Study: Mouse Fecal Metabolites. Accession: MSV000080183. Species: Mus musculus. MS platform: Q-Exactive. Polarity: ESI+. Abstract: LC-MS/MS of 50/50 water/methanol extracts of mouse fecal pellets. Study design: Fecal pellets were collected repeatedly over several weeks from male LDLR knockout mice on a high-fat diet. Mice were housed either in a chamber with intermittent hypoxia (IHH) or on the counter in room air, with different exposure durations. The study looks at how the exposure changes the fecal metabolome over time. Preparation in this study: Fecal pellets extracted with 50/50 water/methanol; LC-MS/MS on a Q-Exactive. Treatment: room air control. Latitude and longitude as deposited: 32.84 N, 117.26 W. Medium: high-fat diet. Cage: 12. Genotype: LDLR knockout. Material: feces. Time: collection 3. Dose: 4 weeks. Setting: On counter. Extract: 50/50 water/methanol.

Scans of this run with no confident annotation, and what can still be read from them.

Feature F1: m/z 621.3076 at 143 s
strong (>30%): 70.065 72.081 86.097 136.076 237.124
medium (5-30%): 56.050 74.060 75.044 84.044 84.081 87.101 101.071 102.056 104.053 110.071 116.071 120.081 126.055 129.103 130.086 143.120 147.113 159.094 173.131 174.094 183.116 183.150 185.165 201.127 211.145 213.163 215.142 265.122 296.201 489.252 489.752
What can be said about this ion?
Low-mass fragments fit 120.081 C8H10N+, 116.071 C5H10NO2+, 102.056 C4H8NO2+, 101.071 C4H9N2O+, 86.097 C5H12N+, 84.081 C5H10N+, 84.044 C4H6NO+, 75.044 C3H7O2+, 74.060 C3H8NO+, 72.081 C4H10N+, 70.065 C4H8N+, 56.050 C3H6N+.

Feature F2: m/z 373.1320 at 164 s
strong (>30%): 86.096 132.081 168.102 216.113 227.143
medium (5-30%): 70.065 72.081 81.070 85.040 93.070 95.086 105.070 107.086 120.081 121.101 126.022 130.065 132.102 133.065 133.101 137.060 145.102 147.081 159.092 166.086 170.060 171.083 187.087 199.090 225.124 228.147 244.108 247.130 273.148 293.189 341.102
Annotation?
Low-mass fragments fit 145.102 C11H13+, 133.101 C10H13+, 132.081 C9H10N+, 130.065 C9H8N+, 121.101 C9H13+, 120.081 C8H10N+, 107.086 C8H11+, 105.070 C8H9+, 95.086 C7H11+, 93.070 C7H9+, 86.096 C5H12N+, 85.040 C3H5N2O+, 81.070 C6H9+, 72.081 C4H10N+, 70.065 C4H8N+. Tentative formulas, best first: C18H21N4O3S+ (score 0.27, explains 93%).

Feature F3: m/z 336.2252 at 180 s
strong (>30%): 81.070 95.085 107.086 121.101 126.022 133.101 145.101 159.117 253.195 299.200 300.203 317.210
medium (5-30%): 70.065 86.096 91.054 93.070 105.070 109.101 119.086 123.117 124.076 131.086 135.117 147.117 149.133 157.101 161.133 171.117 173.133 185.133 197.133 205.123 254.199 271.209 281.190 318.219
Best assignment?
Low-mass fragments fit 149.133 C11H17+, 135.117 C10H15+, 133.101 C10H13+, 131.086 C10H11+, 123.117 C9H15+, 121.101 C9H13+, 119.086 C9H11+, 109.101 C8H13+, 107.086 C8H11+, 105.070 C8H9+, 95.085 C7H11+, 93.070 C7H9+, 91.054 C7H7+, 86.096 C5H12N+, 81.070 C6H9+, 70.065 C4H8N+.

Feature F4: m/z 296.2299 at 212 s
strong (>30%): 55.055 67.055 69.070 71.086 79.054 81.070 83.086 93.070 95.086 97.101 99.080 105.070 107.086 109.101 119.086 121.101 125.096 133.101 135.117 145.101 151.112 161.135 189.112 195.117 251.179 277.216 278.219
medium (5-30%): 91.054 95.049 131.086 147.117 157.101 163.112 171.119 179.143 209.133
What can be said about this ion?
Composition C18H31O3+; not identified further. What was isolated is the M+1 isotope of that ion.

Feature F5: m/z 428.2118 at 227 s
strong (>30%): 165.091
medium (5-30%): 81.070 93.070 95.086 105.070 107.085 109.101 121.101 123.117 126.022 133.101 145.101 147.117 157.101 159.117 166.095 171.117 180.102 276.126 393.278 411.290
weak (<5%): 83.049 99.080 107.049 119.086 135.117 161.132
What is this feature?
Tentative composition C21H34NO6S+.
Peak formulas, by exact mass: 276.126 C12H22NO4S+ | 180.102 C10H14NO2+ | 171.117 C13H15+ | 165.091 C10H13O2+ | 161.132 C12H17+ | 159.117 C12H15+ | 157.101 C12H13+ | 147.117 C11H15+ | 145.101 C11H13+ | 135.117 C10H15+ | 133.101 C10H13+ | 126.022 C2H8NO3S+ | 123.117 C9H15+ | 121.101 C9H13+ | 119.086 C9H11+ | 109.101 C8H13+ | 107.085 C8H11+ | 107.049 C7H7O+ | 105.070 C8H9+ | 99.080 C6H11O+ | 95.086 C7H11+ | 93.070 C7H9+ | 83.049 C5H7O+ | 81.070 C6H9+

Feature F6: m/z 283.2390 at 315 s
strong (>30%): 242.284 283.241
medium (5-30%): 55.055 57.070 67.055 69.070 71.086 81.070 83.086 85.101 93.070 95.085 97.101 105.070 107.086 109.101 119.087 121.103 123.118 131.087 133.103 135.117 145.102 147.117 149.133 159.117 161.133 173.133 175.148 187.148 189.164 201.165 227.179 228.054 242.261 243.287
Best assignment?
Low-mass fragments fit 161.133 C12H17+, 149.133 C11H17+, 147.117 C11H15+, 135.117 C10H15+, 109.101 C8H13+, 107.086 C8H11+, 105.070 C8H9+, 97.101 C7H13+, 95.085 C7H11+, 93.070 C7H9+, 85.101 C6H13+, 83.086 C6H11+, 81.070 C6H9+, 71.086 C5H11+, 69.070 C5H9+, 67.055 C5H7+, 57.070 C4H9+, 55.055 C4H7+.

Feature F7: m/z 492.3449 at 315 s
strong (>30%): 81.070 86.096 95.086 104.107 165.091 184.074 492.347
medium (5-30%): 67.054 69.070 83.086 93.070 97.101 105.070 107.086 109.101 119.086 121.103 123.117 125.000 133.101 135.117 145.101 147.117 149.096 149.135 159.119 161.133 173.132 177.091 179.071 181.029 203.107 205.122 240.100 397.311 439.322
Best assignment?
Likely the lipid LPC O-17:2 (C25H50NO6P, [M+H]+).
Peak formulas, by exact mass: 492.347 C25H51NO6P+ precursor | 240.100 C8H19NO5P+ | 205.122 C13H17O2+ | 203.107 C13H15O2+ | 184.074 C5H15NO4P+ | 179.071 C10H11O3+ | 177.091 C11H13O2+ | 173.132 C13H17+ | 165.091 C10H13O2+ | 161.133 C12H17+ | 149.096 C10H13O+ | 147.117 C11H15+ | 145.101 C11H13+ | 135.117 C10H15+ | 133.101 C10H13+ | 125.000 C2H6O4P+ | 123.117 C9H15+ | 119.086 C9H11+ | 109.101 C8H13+ | 107.086 C8H11+ | 105.070 C8H9+ | 104.107 C5H14NO+ | 97.101 C7H13+ | 95.086 C7H11+ | 93.070 C7H9+ | 86.096 C5H12N+ | 83.086 C6H11+ | 81.070 C6H9+ | 69.070 C5H9+ | 67.054 C5H7+
